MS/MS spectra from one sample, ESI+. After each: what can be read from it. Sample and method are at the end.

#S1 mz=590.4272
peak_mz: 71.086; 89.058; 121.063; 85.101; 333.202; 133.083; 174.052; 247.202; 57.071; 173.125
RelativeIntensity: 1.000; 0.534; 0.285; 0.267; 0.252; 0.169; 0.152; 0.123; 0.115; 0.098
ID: Likely formula C31H56O9 ([M+NH4]+, ion C31H60NO9+). RT = 27.3 min.
Ranked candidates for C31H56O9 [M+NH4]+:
  0.49 CCCCCCCCCc1ccc(OCCOCCOCCOCCOCCOCCOCCOCCO)cc1
  0.51 something else
Assigned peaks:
  m/z 121.063 C8H9O+
  m/z 85.101 C6H13+
  m/z 71.086 C5H11+
  m/z 57.071 C4H9+

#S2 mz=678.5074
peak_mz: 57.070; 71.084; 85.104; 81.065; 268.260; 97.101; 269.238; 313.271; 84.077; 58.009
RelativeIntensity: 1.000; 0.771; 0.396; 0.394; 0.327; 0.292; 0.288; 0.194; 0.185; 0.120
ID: Likely formula C36H72NO8P ([M+H]+, ion C36H73NO8P+). A better scan would help confirm this. RT = 26.2 min.
Assigned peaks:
  m/z 313.271 C19H37O3+
  m/z 268.260 C17H34NO+
  m/z 97.101 C7H13+
  m/z 71.084 C5H11+
  m/z 57.070 C4H9+

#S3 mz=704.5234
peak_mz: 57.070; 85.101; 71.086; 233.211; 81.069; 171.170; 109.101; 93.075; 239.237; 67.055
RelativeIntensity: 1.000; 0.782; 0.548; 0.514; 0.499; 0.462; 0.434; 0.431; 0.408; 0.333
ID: Likely formula C38H74NO8P ([M+H]+, ion C38H75NO8P+). RT = 27.8 min.
Ranked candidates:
  0.17 CCCCCCCCCCCCCCCC(=O)OCC(COP(=O)(O)OCCN)OC(=O)CCCCCCCC1CC1CCCCCC as [M+H]+
  0.04 CCCCCCCC=CCCCCCCCC(=O)OCC(COP(=O)(O)OC)OC(=O)CCCCCCCC=CCCCCCCC as [M+NH4]+
  0.79 something else
Assigned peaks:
  m/z 239.237 C16H31O+
  m/z 233.211 C13H29O3+
  m/z 109.101 C8H13+
  m/z 85.101 C6H13+
  m/z 81.069 C6H9+
  m/z 71.086 C5H11+
  m/z 67.055 C5H7+
  m/z 57.070 C4H9+

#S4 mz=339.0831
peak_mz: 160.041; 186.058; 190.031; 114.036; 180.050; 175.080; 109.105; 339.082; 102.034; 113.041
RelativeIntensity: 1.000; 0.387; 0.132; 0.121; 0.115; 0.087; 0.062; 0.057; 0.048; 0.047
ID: Likely Pyochelin Methyl Ester, COC(=O)C1CSC(C2CSC(c3ccccc3O)=N2)N1C or a close isomer (C15H18N2O3S2, [M+H]+). RT = 26.3 min.
Ranked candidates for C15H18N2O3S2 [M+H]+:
  0.15 Pyochelin Methyl Ester, COC(=O)C1CSC(C2CSC(c3ccccc3O)=N2)N1C
  0.15 Thiazostatin B, CN1C(C2CSC(c3ccccc3O)=N2)SCC1(C)C(=O)O
  0.70 something else
Assigned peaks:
  m/z 339.082 C15H19N2O3S2+ (precursor)
  m/z 190.031 C10H8NOS+
  m/z 186.058 C8H12NO2S+
  m/z 180.050 C6H14NOS2+
  m/z 175.080 C8H15O2S+
  m/z 114.036 C5H8NS+
  m/z 113.041 C6H9S+
  m/z 102.034 C7H4N+

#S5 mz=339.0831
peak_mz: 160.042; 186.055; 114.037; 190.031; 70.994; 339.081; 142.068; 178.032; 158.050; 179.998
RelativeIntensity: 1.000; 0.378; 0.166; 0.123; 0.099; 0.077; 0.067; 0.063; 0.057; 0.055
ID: Likely formula C15H18N2O3S2 ([M+H]+, ion C15H19N2O3S2+). A better scan would help confirm this. RT = 25.9 min.
Ranked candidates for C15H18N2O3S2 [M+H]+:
  0.30 Pyochelin Methyl Ester, COC(=O)C1CSC(C2CSC(c3ccccc3O)=N2)N1C
  0.18 Thiazostatin B, CN1C(C2CSC(c3ccccc3O)=N2)SCC1(C)C(=O)O
  0.52 something else
Assigned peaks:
  m/z 339.081 C15H19N2O3S2+ (precursor)
  m/z 190.031 C10H8NOS+
  m/z 186.055 C11H8NO2+
  m/z 178.032 C9H8NOS+
  m/z 160.042 C6H10NO2S+
  m/z 142.068 C7H12NS+
  m/z 114.037 C5H8NS+
  m/z 70.994 C3H3S+

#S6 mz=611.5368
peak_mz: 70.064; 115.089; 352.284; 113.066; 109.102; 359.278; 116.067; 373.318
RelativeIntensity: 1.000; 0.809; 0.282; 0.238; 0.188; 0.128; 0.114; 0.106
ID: Ion formula probably C36H71N2O5+. RT = 27.8 min.
Assigned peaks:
  m/z 359.278 C20H39O5+
  m/z 352.284 C21H38NO3+
  m/z 109.102 C8H13+
  m/z 70.064 C4H8N+

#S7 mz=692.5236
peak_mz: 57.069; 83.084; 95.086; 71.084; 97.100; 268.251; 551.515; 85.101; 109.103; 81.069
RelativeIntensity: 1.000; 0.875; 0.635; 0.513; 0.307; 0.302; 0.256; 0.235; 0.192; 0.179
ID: Tentatively the lipid PE 32:0 (C37H74NO8P, [M+H]+). A better scan would help confirm this. RT = 26.1 min.
Assigned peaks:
  m/z 97.100 C7H13+
  m/z 95.086 C7H11+
  m/z 85.101 C6H13+
  m/z 83.084 C6H11+
  m/z 81.069 C6H9+
  m/z 71.084 C5H11+
  m/z 57.069 C4H9+

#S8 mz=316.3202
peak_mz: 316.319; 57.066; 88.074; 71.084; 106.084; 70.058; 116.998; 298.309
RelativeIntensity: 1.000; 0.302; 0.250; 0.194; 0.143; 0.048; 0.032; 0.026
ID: Low-mass fragments fit 88.074 C4H10NO+, 71.084 C5H11+. RT = 27.2 min

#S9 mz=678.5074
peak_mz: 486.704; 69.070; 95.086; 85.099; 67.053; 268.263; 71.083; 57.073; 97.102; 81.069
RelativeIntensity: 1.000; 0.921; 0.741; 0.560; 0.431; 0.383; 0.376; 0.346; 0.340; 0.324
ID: Ion formula probably C36H73NO8P+. Class: Glycerophospholipids. RT = 26.8 min.
Assigned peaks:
  m/z 268.263 C17H34NO+
  m/z 97.102 C7H13+
  m/z 95.086 C7H11+
  m/z 81.069 C6H9+
  m/z 69.070 C5H9+
  m/z 67.053 C5H7+

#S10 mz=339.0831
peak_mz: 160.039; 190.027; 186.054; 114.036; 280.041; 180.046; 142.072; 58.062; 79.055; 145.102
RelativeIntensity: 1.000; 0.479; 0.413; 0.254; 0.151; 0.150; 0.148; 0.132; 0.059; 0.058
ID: [M+H]+ of C15H18N2O3S2; a weak lead is Pyochelin Methyl Ester, COC(=O)C1CSC(C2CSC(c3ccccc3O)=N2)N1C or something close to it. A better scan would help confirm this. RT = 27.4 min.
Ranked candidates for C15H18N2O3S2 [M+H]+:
  0.21 Pyochelin Methyl Ester, COC(=O)C1CSC(C2CSC(c3ccccc3O)=N2)N1C
  0.14 Thiazostatin B, CN1C(C2CSC(c3ccccc3O)=N2)SCC1(C)C(=O)O
  0.65 something else
Assigned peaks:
  m/z 186.054 C11H8NO2+
  m/z 160.039 C9H6NO2+
  m/z 145.102 C11H13+
  m/z 114.036 C5H8NS+
  m/z 79.055 C6H7+

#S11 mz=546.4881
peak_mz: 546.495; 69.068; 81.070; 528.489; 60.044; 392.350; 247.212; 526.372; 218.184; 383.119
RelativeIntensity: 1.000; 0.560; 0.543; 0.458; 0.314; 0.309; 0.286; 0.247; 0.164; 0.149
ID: Low-mass fragments fit 69.068 C5H9+, 60.044 C2H6NO+. RT = 26.3 min

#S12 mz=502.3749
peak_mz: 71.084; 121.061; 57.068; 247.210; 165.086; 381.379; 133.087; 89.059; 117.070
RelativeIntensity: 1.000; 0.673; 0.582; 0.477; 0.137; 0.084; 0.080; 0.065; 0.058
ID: Ion formula probably C27H52NO7+. RT = 27.4 min.
Ranked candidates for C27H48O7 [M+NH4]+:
  0.43 CCCCCCCCCc1ccc(OCCOCCOCCOCCOCCOCCO)cc1
  0.18 CCCCCCCCCc1ccccc1OCCOCCOCCOCCOCCOCCO
  0.39 something else
Assigned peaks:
  m/z 117.070 C9H9+
  m/z 71.084 C5H11+
  m/z 57.068 C4H9+

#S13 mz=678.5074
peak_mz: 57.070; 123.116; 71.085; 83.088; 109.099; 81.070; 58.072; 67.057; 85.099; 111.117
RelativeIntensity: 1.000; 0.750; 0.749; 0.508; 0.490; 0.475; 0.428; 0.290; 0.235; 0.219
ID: Ion formula probably C36H73NO8P+. RT = 26.8 min.
Assigned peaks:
  m/z 123.116 C9H15+
  m/z 111.117 C8H15+
  m/z 85.099 C6H13+
  m/z 81.070 C6H9+
  m/z 71.085 C5H11+
  m/z 57.070 C4H9+

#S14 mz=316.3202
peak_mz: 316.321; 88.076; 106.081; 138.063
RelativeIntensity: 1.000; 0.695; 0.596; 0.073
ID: The ion is C19H42NO2+. A better scan would help confirm this. RT = 26.7 min

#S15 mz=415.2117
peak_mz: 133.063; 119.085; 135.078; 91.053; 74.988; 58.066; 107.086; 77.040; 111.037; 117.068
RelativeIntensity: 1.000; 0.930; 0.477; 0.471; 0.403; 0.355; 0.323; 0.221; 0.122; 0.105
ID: Ion formula probably C24H31O6+. RT = 26.1 min.
Ranked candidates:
  0.17 COCC(Cc1ccc(OC)c(OC)c1)C(COC)Cc1cc(OC)c2c(c1)OCO2 as [M+H-H2O]+
  0.04 Dimethyldibenzylidene sorbitol, Cc1ccc(C2OC3COC(c4ccc(C)c(C)c4)OC3C(C(O)CO)O2)cc1C as [M+H]+
  0.03 CCc1ccc(C2OC3COC(c4ccc(CC)cc4)OC3C(C(O)CO)O2)cc1 as [M+H]+
  0.76 something else
Assigned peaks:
  m/z 133.063 C9H9O+
  m/z 119.085 C9H11+
  m/z 117.068 C9H9+
  m/z 107.086 C8H11+
  m/z 91.053 C7H7+
  m/z 77.040 C6H5+

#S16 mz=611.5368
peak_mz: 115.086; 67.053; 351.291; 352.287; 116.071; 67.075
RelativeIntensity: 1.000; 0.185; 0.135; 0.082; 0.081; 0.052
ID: Likely NAOrn 15:0/16:0, CCCCCCCCCCCCCCC(=O)OC(CCCCCCCC)CCCCCCC(=O)NC(CCCN)C(=O)O or a close isomer (C36H70N2O5, [M+H]+). RT = 27.6 min.
Assigned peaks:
  m/z 352.287 C21H38NO3+
  m/z 351.291 C22H39O3+
  m/z 116.071 C5H10NO2+
  m/z 115.086 C5H11N2O+
  m/z 67.053 C5H7+

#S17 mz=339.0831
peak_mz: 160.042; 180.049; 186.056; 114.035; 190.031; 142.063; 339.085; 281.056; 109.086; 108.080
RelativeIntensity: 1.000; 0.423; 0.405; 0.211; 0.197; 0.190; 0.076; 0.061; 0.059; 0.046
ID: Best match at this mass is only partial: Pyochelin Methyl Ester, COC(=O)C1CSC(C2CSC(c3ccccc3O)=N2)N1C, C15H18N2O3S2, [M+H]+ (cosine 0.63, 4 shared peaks). RT = 26.1 min

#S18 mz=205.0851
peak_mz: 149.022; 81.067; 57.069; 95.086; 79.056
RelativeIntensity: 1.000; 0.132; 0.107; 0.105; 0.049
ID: Tentatively Monobutyl phthalate, CCCCOC(=O)c1ccccc1C(=O)O (C12H14O4, [M+H-H2O]+). RT = 27.3 min.
Ranked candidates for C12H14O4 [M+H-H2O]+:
  0.54 Monobutyl phthalate, CCCCOC(=O)c1ccccc1C(=O)O
  0.46 something else
Assigned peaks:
  m/z 149.022 C8H5O3+ loss of C4H8
  m/z 57.069 C4H9+

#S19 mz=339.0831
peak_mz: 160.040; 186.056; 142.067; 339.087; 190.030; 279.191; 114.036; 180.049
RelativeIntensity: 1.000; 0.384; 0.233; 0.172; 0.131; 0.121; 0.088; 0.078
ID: Tentatively Pyochelin Methyl Ester, COC(=O)C1CSC(C2CSC(c3ccccc3O)=N2)N1C (C15H18N2O3S2, [M+H]+). A better scan would help confirm this. RT = 27.2 min.
Ranked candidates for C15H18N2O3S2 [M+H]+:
  0.53 Pyochelin Methyl Ester, COC(=O)C1CSC(C2CSC(c3ccccc3O)=N2)N1C
  0.22 Thiazostatin B, CN1C(C2CSC(c3ccccc3O)=N2)SCC1(C)C(=O)O
  0.04 CCN1C(C(=O)O)CSC1C1CSC(c2ccccc2O)=N1
  0.21 something else
Assigned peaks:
  m/z 190.030 C10H8NOS+
  m/z 160.040 C9H6NO2+
  m/z 142.067 C7H12NS+
  m/z 114.036 C5H8NS+

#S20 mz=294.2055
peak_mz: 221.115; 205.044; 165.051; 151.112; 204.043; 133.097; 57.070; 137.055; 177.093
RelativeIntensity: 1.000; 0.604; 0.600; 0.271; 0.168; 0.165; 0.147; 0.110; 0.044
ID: The ion is C17H28NO3+. Much of the strong signal is not assigned to this ion. RT = 26.5 min

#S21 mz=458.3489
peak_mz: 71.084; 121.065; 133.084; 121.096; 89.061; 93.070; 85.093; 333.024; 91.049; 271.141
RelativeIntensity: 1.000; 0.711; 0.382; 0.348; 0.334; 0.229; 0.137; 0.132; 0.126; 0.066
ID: Ion formula probably C25H48NO6+. RT = 27.5 min.
Ranked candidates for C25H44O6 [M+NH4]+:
  0.37 CCCCCCCCCc1ccc(OCCOCCOCCOCCOCCO)cc1
  0.63 something else
Assigned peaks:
  m/z 121.065 C8H9O+
  m/z 93.070 C7H9+
  m/z 71.084 C5H11+

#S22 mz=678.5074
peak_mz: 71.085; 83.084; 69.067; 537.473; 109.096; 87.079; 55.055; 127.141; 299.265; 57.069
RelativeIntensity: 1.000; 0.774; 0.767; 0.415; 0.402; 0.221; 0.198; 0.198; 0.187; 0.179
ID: Ion formula probably C36H73NO8P+. RT = 27.0 min.
Assigned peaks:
  m/z 87.079 C5H11O+
  m/z 83.084 C6H11+
  m/z 71.085 C5H11+
  m/z 57.069 C4H9+
  m/z 55.055 C4H7+

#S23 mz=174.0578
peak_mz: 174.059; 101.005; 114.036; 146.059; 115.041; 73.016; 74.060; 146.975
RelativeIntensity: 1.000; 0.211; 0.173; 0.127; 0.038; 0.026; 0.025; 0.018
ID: Mass differences fit C2H4O2 to 114.036. Low-mass fragments fit 74.060 C3H8NO+. RT = 26.6 min

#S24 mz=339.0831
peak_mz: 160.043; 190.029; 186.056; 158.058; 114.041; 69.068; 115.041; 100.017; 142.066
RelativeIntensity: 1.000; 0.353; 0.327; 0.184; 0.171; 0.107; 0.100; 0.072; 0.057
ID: Likely formula C15H18N2O3S2 ([M+H]+, ion C15H19N2O3S2+). RT = 26.9 min.
Ranked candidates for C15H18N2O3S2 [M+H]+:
  0.30 Pyochelin Methyl Ester, COC(=O)C1CSC(C2CSC(c3ccccc3O)=N2)N1C
  0.22 Thiazostatin B, CN1C(C2CSC(c3ccccc3O)=N2)SCC1(C)C(=O)O
  0.48 something else
Assigned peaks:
  m/z 160.043 C6H10NO2S+
  m/z 158.058 C10H8NO+
  m/z 142.066 C10H8N+

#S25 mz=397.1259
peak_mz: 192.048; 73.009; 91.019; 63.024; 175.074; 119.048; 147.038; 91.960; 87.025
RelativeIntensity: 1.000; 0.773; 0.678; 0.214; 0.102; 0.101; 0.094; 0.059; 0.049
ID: Candidate ion formulas, none certain: C14H25N2O9S+ (score 0.12, explains 88%). RT = 26.3 min

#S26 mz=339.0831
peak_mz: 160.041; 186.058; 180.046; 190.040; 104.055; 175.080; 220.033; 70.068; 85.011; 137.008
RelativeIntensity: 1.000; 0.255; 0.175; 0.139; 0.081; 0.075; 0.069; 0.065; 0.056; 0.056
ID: [M+H]+ of C15H18N2O3S2; a weak lead is Pyochelin Methyl Ester, COC(=O)C1CSC(C2CSC(c3ccccc3O)=N2)N1C or something close to it. RT = 27.7 min.
Ranked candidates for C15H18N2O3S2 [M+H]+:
  0.21 Pyochelin Methyl Ester, COC(=O)C1CSC(C2CSC(c3ccccc3O)=N2)N1C
  0.21 Thiazostatin B, CN1C(C2CSC(c3ccccc3O)=N2)SCC1(C)C(=O)O
  0.58 something else
Assigned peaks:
  m/z 186.058 C8H12NO2S+
  m/z 175.080 C8H15O2S+
  m/z 160.041 C6H10NO2S+
  m/z 137.008 C4H9OS2+
  m/z 85.011 C4H5S+

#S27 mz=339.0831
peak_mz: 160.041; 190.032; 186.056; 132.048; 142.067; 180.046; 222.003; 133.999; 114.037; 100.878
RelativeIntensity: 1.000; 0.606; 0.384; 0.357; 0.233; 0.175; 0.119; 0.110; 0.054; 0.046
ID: Likely formula C15H18N2O3S2 ([M+H]+, ion C15H19N2O3S2+). Class: Carboxylic acids and derivatives. RT = 26.5 min.
Ranked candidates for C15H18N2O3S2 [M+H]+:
  0.30 Pyochelin Methyl Ester, COC(=O)C1CSC(C2CSC(c3ccccc3O)=N2)N1C
  0.22 Thiazostatin B, CN1C(C2CSC(c3ccccc3O)=N2)SCC1(C)C(=O)O
  0.48 something else
Assigned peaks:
  m/z 222.003 C10H8NOS2+
  m/z 190.032 C10H8NOS+
  m/z 142.067 C7H12NS+
  m/z 132.048 C5H10NOS+
  m/z 114.037 C5H8NS+

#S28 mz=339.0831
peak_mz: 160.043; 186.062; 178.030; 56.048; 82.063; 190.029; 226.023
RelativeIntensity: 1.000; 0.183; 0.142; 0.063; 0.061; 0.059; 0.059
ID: [M+H]+ of C15H18N2O3S2; a weak lead is Pyochelin Methyl Ester, COC(=O)C1CSC(C2CSC(c3ccccc3O)=N2)N1C or something close to it. A better scan would help confirm this. RT = 26.9 min.
Ranked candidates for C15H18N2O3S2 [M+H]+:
  0.17 Thiazostatin B, CN1C(C2CSC(c3ccccc3O)=N2)SCC1(C)C(=O)O
  0.17 Pyochelin Methyl Ester, COC(=O)C1CSC(C2CSC(c3ccccc3O)=N2)N1C
  0.66 something else
Assigned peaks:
  m/z 160.043 C6H10NO2S+
  m/z 56.048 C3H6N+

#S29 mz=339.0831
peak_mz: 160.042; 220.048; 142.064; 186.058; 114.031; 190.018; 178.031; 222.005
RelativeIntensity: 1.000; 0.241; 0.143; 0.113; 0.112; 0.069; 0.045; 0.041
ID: Likely formula C15H18N2O3S2 ([M+H]+, ion C15H19N2O3S2+). A better scan would help confirm this. RT = 25.8 min.
Ranked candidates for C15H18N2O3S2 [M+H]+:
  0.30 Pyochelin Methyl Ester, COC(=O)C1CSC(C2CSC(c3ccccc3O)=N2)N1C
  0.18 Thiazostatin B, CN1C(C2CSC(c3ccccc3O)=N2)SCC1(C)C(=O)O
  0.52 something else
Assigned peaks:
  m/z 222.005 C10H8NOS2+
  m/z 220.048 C8H14NO2S2+
  m/z 186.058 C8H12NO2S+
  m/z 178.031 C9H8NOS+
  m/z 160.042 C6H10NO2S+
  m/z 142.064 C10H8N+

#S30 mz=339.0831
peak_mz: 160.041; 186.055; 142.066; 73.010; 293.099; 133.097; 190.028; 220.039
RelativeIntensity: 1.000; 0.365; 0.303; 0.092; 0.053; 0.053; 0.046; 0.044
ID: Likely Pyochelin Methyl Ester, COC(=O)C1CSC(C2CSC(c3ccccc3O)=N2)N1C or a close isomer (C15H18N2O3S2, [M+H]+). A better scan would help confirm this. RT = 26.1 min.
Ranked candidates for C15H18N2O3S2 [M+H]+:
  0.24 Pyochelin Methyl Ester, COC(=O)C1CSC(C2CSC(c3ccccc3O)=N2)N1C
  0.16 Thiazostatin B, CN1C(C2CSC(c3ccccc3O)=N2)SCC1(C)C(=O)O
  0.60 something else
Assigned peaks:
  m/z 186.055 C11H8NO2+
  m/z 160.041 C6H10NO2S+
  m/z 142.066 C10H8N+
  m/z 133.097 C5H13N2O2+
  m/z 73.010 C3H5S+

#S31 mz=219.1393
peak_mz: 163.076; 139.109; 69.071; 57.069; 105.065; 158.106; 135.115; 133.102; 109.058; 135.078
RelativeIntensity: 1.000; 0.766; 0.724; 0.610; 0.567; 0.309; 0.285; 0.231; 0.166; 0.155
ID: Mass differences fit C4H8 to 163.076. Low-mass fragments fit 69.071 C5H9+, 57.069 C4H9+. RT = 26.4 min

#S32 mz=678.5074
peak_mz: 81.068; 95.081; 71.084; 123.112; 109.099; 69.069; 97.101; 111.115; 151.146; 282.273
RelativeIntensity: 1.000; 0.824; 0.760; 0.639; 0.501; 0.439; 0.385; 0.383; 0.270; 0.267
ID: Ion formula probably C36H73NO8P+. RT = 26.4 min.
Assigned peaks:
  m/z 111.115 C8H15+
  m/z 97.101 C7H13+
  m/z 81.068 C6H9+
  m/z 71.084 C5H11+
  m/z 69.069 C5H9+

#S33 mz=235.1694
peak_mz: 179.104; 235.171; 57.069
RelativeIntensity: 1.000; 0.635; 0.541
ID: [M+H]+ of C15H22O2; a weak lead is 3,5-Ditert-butyl-4-hydroxybenzaldehyde, CC(C)(C)c1cc(C=O)cc(C(C)(C)C)c1O or something close to it. RT = 26.7 min.
Ranked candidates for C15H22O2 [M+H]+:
  0.32 3,5-Ditert-butyl-4-hydroxybenzaldehyde, CC(C)(C)c1cc(C=O)cc(C(C)(C)C)c1O
  0.08 3,5-Di-tert-butylsalicylaldehyde, CC(C)(C)c1cc(C=O)c(O)c(C(C)(C)C)c1
  0.60 something else
Assigned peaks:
  m/z 235.171 C15H23O2+ (precursor)
  m/z 179.104 C11H15O2+ loss of C4H8
  m/z 57.069 C4H9+

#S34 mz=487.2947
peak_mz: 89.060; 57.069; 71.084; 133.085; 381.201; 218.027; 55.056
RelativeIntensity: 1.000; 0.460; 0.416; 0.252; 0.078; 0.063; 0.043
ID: [M+H]+ of C22H46O9S; a weak lead is C12-alkyl-5-ethoxy-sulfate, CCCCCCCCCCCCOCCOCCOCCOCCOCCOS(=O)(=O)O or something close to it. RT = 26.0 min.
Ranked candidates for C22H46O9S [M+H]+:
  0.65 C12-alkyl-5-ethoxy-sulfate, CCCCCCCCCCCCOCCOCCOCCOCCOCCOS(=O)(=O)O
  0.35 something else
Assigned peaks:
  m/z 133.085 C6H13O3+
  m/z 89.060 C4H9O2+
  m/z 71.084 C5H11+
  m/z 57.069 C4H9+

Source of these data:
Organism: Streptomyces sp.
Acquired on: 6530A Q-TOF LC/MS
Preparation in this study: Bacterial extracts at 300 ng/uL, 2 uL injection, reverse phase C18 LC, positive electrospray ionization on an Agilent 6530A Q-TOF.
Strain: KL109B
Latitude and longitude as deposited: 18.06 N, 89.48 W
Title: Mexican Actinobacterial Isolates
Accession: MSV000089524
